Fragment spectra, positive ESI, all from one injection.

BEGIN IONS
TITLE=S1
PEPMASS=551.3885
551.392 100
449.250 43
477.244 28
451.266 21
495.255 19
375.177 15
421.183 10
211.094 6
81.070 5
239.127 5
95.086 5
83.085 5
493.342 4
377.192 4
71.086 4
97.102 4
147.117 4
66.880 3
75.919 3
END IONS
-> Low-mass fragments fit 147.117 C11H15+, 95.086 C7H11+, 83.085 C6H11+, 81.070 C6H9+, 71.086 C5H11+. Observed at 8.5 min.

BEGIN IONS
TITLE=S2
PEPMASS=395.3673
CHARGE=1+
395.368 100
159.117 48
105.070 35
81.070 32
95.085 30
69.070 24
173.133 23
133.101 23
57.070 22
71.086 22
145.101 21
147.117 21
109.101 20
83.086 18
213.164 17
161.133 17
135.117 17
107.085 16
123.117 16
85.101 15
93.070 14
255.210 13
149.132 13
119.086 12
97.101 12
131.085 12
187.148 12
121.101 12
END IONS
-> Ion C29H47+, likely [M+H-2H2O]+ of C29H50O2; structure open. Class: Steroids and steroid derivatives. Confidence 0.86. Observed at 8.6 min.
Peak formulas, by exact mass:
  57.070 C4H9+
  69.070 C5H9+
  71.086 C5H11+
  81.070 C6H9+
  83.086 C6H11+
  85.101 C6H13+
  93.070 C7H9+
  95.085 C7H11+
  97.101 C7H13+
  105.070 C8H9+
  107.085 C8H11+
  109.101 C8H13+
  119.086 C9H11+
  123.117 C9H15+
  131.085 C10H11+
  133.101 C10H13+
  135.117 C10H15+
  145.101 C11H13+
  147.117 C11H15+
  149.132 C11H17+
  159.117 C12H15+
  161.133 C12H17+
  173.133 C13H17+
  187.148 C14H19+
  213.164 C16H21+ (loss of C13H26)
  255.210 C19H27+ (loss of C10H20)
  395.368 C29H47+ (precursor)

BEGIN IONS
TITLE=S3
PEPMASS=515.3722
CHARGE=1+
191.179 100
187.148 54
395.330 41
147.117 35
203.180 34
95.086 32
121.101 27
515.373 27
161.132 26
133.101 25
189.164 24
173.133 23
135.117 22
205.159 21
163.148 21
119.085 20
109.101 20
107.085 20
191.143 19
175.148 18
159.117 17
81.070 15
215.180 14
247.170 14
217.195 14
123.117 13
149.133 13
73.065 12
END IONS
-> Ion C32H51O5+, likely [M+H]+ of C32H50O5; structure open. Confidence 0.86. Observed at 8.6 min.
Possible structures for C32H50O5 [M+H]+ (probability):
  COC(=O)C12CCC(C(C)=O)C1C1CCC3C4(C)CCC(OC(C)=O)C(C)(C)C4CCC3(C)C1(C)CC2: 12%
  not listed: 88%
Peak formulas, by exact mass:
  73.065 C4H9O+
  81.070 C6H9+
  95.086 C7H11+
  107.085 C8H11+
  109.101 C8H13+
  119.085 C9H11+
  123.117 C9H15+
  133.101 C10H13+
  135.117 C10H15+
  147.117 C11H15+
  149.133 C11H17+
  159.117 C12H15+
  161.132 C12H17+
  163.148 C12H19+
  173.133 C13H17+
  175.148 C13H19+
  187.148 C14H19+
  189.164 C14H21+
  191.143 C13H19O+
  191.179 C14H23+
  203.180 C15H23+
  205.159 C14H21O+
  215.180 C16H23+
  217.195 C16H25+
  247.170 C16H23O2+
  395.330 C28H43O+ (loss of C4H8O4)
  515.373 C32H51O5+ (precursor)

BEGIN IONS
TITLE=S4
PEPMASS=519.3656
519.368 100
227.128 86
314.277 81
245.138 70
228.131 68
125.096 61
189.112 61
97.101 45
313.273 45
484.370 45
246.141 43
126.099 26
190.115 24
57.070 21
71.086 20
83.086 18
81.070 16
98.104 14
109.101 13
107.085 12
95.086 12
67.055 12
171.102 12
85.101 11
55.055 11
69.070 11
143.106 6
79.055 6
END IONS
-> Low-mass fragments fit 171.102 C9H15O3+, 143.106 C8H15O2+, 125.096 C8H13O+, 109.101 C8H13+, 107.085 C8H11+, 97.101 C7H13+, 95.086 C7H11+, 85.101 C6H13+, 83.086 C6H11+, 81.070 C6H9+, 79.055 C6H7+, 71.086 C5H11+, 69.070 C5H9+, 67.055 C5H7+. Observed at 8.4 min.

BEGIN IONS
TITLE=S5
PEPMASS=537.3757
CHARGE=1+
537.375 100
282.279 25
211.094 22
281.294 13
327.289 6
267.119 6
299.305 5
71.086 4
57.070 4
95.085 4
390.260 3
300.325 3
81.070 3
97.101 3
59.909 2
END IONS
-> Low-mass fragments fit 97.101 C7H13+, 95.085 C7H11+, 81.070 C6H9+, 71.086 C5H11+, 57.070 C4H9+. Observed at 8.7 min.

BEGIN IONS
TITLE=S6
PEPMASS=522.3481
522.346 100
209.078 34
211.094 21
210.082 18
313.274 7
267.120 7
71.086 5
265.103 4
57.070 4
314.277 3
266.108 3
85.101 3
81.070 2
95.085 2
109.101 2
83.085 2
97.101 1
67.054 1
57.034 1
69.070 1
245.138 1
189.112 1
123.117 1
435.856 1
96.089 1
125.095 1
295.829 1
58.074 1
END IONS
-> Tentative composition C28H50NaO7+. Observed at 8.4 min.

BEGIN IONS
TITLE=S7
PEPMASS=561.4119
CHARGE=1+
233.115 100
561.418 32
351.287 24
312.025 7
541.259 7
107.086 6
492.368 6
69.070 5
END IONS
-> Low-mass fragments fit 107.086 C8H11+, 69.070 C5H9+. Observed at 8.5 min.

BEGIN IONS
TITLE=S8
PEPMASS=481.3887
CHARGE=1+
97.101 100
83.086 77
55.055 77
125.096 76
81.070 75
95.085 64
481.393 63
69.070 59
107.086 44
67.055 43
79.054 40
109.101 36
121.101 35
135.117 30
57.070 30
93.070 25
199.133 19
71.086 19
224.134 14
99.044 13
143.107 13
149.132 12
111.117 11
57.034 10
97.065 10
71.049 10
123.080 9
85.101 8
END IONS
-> Low-mass fragments fit 143.107 C8H15O2+, 135.117 C10H15+, 125.096 C8H13O+, 123.080 C8H11O+, 111.117 C8H15+, 109.101 C8H13+, 107.086 C8H11+, 99.044 C5H7O2+, 97.101 C7H13+, 97.065 C6H9O+, 95.085 C7H11+, 93.070 C7H9+, 85.101 C6H13+, 83.086 C6H11+, 81.070 C6H9+, 79.054 C6H7+, 71.086 C5H11+, 71.049 C4H7O+, 69.070 C5H9+, 67.055 C5H7+, 57.070 C4H9+, 57.034 C3H5O+. Observed at 8.6 min.

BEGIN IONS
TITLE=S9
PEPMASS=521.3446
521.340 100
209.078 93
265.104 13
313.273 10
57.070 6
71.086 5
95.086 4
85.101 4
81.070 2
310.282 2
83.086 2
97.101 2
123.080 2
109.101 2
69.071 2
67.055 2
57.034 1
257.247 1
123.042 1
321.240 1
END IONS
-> Tentative formulas, best first: C28H50NaO7+ 0.58. The first would be C28H50O7 as [M+Na]+. Assuming C28H50NaO7+: peaks explained: 313.273 C19H37O3+, 265.104 C12H18NaO5+, 209.078 C9H14NaO4+, 95.086 C7H11+, 71.086 C5H11+, 57.070 C4H9+. Observed at 8.4 min.

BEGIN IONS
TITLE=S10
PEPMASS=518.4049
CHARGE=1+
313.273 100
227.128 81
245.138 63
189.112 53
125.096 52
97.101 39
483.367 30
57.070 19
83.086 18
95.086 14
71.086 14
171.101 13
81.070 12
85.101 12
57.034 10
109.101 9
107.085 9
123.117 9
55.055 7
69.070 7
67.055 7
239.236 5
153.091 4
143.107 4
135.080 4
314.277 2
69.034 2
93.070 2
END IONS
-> Tentative composition C28H56NO7+. Observed at 8.4 min.
Peak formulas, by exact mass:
  55.055 C4H7+
  57.034 C3H5O+
  57.070 C4H9+
  67.055 C5H7+
  69.070 C5H9+
  71.086 C5H11+
  81.070 C6H9+
  83.086 C6H11+
  85.101 C6H13+
  95.086 C7H11+
  97.101 C7H13+
  107.085 C8H11+
  109.101 C8H13+
  123.117 C9H15+
  125.096 C8H13O+
  143.107 C8H15O2+
  153.091 C9H13O2+
  171.101 C9H15O3+
  189.112 C9H17O4+
  227.128 C12H19O4+
  239.236 C16H31O+
  245.138 C12H21O5+
  313.273 C19H37O3+
  483.367 C28H51O6+ (loss of H2O + NH3)

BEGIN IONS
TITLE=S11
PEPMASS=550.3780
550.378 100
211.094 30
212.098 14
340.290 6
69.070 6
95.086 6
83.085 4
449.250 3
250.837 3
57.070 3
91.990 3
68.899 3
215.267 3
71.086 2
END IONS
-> Low-mass fragments fit 95.086 C7H11+, 83.085 C6H11+, 69.070 C5H9+, 57.070 C4H9+. Observed at 8.5 min.

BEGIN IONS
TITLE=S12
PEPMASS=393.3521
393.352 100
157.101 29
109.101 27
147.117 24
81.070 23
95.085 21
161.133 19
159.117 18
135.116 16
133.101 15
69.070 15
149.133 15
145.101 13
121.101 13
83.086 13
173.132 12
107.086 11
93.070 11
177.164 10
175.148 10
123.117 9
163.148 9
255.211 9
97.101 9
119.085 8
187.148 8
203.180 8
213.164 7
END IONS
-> Tentative composition C29H45+. Confidence 0.69. Observed at 8.6 min.
Peak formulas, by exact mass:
  69.070 C5H9+
  81.070 C6H9+
  83.086 C6H11+
  93.070 C7H9+
  95.085 C7H11+
  97.101 C7H13+
  107.086 C8H11+
  109.101 C8H13+
  119.085 C9H11+
  123.117 C9H15+
  133.101 C10H13+
  135.116 C10H15+
  145.101 C11H13+
  147.117 C11H15+
  149.133 C11H17+
  157.101 C12H13+
  159.117 C12H15+
  161.133 C12H17+
  163.148 C12H19+
  173.132 C13H17+
  175.148 C13H19+
  177.164 C13H21+
  187.148 C14H19+
  203.180 C15H23+ (loss of C14H22)
  213.164 C16H21+ (loss of C13H24)
  255.211 C19H27+ (loss of C10H18)
  393.352 C29H45+ (precursor)

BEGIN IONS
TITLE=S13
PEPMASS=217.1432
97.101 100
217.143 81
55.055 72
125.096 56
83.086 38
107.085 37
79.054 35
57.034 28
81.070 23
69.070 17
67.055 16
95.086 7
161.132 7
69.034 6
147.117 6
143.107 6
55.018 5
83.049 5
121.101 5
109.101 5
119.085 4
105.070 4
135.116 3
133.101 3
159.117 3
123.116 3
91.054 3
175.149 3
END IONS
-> A weak lead: MG 8:0;O, C11H22O5, [M+H-H2O]+. Confidence 0.93. Observed at 8.5 min.
Peak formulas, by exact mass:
  55.018 C3H3O+ (loss of C8H18O3)
  55.055 C4H7+ (loss of C7H14O4)
  57.034 C3H5O+ (loss of C8H16O3)
  67.055 C5H7+ (loss of C6H14O4)
  69.034 C4H5O+ (loss of C7H16O3)
  69.070 C5H9+ (loss of C6H12O4)
  79.054 C6H7+ (loss of C5H14O4)
  81.070 C6H9+ (loss of C5H12O4)
  83.049 C5H7O+ (loss of C6H14O3)
  83.086 C6H11+ (loss of C5H10O4)
  95.086 C7H11+ (loss of C4H10O4)
  97.101 C7H13+ (loss of C4H8O4)
  105.070 C8H9+ (loss of C3H12O4)
  107.085 C8H11+ (loss of C3H10O4)
  109.101 C8H13+ (loss of C3H8O4)
  119.085 C9H11+ (loss of C2H10O4)
  125.096 C8H13O+ (loss of C3H8O3)
  143.107 C8H15O2+ (loss of C3H6O2)
  217.143 C11H21O4+ (precursor)

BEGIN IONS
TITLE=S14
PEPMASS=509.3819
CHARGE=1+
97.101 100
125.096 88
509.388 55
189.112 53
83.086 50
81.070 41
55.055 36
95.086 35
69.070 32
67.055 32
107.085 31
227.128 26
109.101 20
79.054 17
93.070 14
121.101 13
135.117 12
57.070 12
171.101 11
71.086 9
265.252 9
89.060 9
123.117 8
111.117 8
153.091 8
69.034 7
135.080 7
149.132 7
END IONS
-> Tentative formulas, best first: C30H53O6+ 0.46. Low-mass fragments fit 153.091 C9H13O2+, 149.132 C11H17+, 135.117 C10H15+, 135.080 C9H11O+, 125.096 C8H13O+, 123.117 C9H15+, 111.117 C8H15+, 109.101 C8H13+, 107.085 C8H11+, 97.101 C7H13+, 95.086 C7H11+, 93.070 C7H9+, 89.060 C4H9O2+, 83.086 C6H11+, 81.070 C6H9+, 79.054 C6H7+, 71.086 C5H11+, 69.070 C5H9+, 69.034 C4H5O+, 67.055 C5H7+, 57.070 C4H9+, 55.055 C4H7+. Observed at 8.5 min.

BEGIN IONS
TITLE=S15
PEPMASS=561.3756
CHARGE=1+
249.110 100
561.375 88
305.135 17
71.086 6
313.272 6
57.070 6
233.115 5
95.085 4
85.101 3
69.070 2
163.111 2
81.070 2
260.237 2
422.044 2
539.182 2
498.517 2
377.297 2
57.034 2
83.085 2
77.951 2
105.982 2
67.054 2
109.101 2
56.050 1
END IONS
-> Tentative composition C31H54NaO7+. Confidence 0.69. Observed at 8.8 min.
Peak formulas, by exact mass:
  57.070 C4H9+
  71.086 C5H11+
  95.085 C7H11+
  233.115 C12H18NaO3+
  249.110 C12H18NaO4+
  305.135 C15H22NaO5+
  561.375 C31H54NaO7+ (precursor)

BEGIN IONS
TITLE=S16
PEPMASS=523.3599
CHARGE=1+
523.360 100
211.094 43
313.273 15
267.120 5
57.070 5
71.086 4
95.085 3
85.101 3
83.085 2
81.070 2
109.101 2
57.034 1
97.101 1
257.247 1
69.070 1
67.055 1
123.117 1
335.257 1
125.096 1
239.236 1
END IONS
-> Tentative composition C28H52NaO7+. Observed at 8.4 min.
Peak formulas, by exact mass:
  57.070 C4H9+
  71.086 C5H11+
  83.085 C6H11+
  85.101 C6H13+
  95.085 C7H11+
  211.094 C9H16NaO4+
  267.120 C12H20NaO5+
  313.273 C19H37O3+
  523.360 C28H52NaO7+ (precursor)

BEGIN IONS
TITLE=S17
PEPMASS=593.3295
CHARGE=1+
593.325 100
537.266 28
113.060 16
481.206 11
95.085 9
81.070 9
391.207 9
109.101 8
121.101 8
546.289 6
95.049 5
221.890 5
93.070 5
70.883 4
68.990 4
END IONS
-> Losses from the precursor: C4H8 to 537.266. Low-mass fragments fit 113.060 C6H9O2+, 109.101 C8H13+, 95.085 C7H11+, 95.049 C6H7O+, 93.070 C7H9+, 81.070 C6H9+. Observed at 8.5 min.

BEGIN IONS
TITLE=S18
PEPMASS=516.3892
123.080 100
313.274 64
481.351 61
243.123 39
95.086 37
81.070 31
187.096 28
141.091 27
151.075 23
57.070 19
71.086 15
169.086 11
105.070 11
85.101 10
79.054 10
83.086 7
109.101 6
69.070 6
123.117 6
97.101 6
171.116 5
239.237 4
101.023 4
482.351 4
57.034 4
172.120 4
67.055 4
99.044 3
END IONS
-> Tentative composition C28H54NO7+. Observed at 8.5 min.
Peak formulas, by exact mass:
  57.034 C3H5O+
  57.070 C4H9+
  69.070 C5H9+
  71.086 C5H11+
  79.054 C6H7+
  81.070 C6H9+
  83.086 C6H11+
  85.101 C6H13+
  95.086 C7H11+
  97.101 C7H13+
  101.023 C4H5O3+
  105.070 C8H9+
  109.101 C8H13+
  123.080 C8H11O+
  123.117 C9H15+
  141.091 C8H13O2+
  151.075 C9H11O2+
  169.086 C9H13O3+
  171.116 C13H15+
  187.096 C9H15O4+
  239.237 C16H31O+
  243.123 C12H19O5+
  313.274 C19H37O3+
  481.351 C28H49O6+ (loss of H2O + NH3)

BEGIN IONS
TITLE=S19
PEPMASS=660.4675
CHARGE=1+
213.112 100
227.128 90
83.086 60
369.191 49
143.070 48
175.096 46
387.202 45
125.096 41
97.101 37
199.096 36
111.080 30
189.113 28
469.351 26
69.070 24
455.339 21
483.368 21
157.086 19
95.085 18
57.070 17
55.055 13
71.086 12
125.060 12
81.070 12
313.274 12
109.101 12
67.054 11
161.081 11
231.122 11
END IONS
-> Tentative composition C35H66NO10+. Observed at 8.6 min.
Peak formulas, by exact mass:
  55.055 C4H7+
  57.070 C4H9+
  67.054 C5H7+
  69.070 C5H9+
  71.086 C5H11+
  81.070 C6H9+
  83.086 C6H11+
  95.085 C7H11+
  97.101 C7H13+
  109.101 C8H13+
  111.080 C7H11O+
  125.060 C7H9O2+
  125.096 C8H13O+
  143.070 C7H11O3+
  157.086 C8H13O3+
  161.081 C7H13O4+
  175.096 C8H15O4+
  189.113 C9H17O4+
  199.096 C10H15O4+
  213.112 C11H17O4+
  227.128 C12H19O4+
  231.122 C11H19O5+
  313.274 C19H37O3+
  387.202 C19H31O8+
  469.351 C27H49O6+ (loss of C8H17NO4)
  483.368 C28H51O6+ (loss of C7H15NO4)

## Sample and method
Source given for the study: environmental samples
Mass spectrometer: Q Exactive
Preparation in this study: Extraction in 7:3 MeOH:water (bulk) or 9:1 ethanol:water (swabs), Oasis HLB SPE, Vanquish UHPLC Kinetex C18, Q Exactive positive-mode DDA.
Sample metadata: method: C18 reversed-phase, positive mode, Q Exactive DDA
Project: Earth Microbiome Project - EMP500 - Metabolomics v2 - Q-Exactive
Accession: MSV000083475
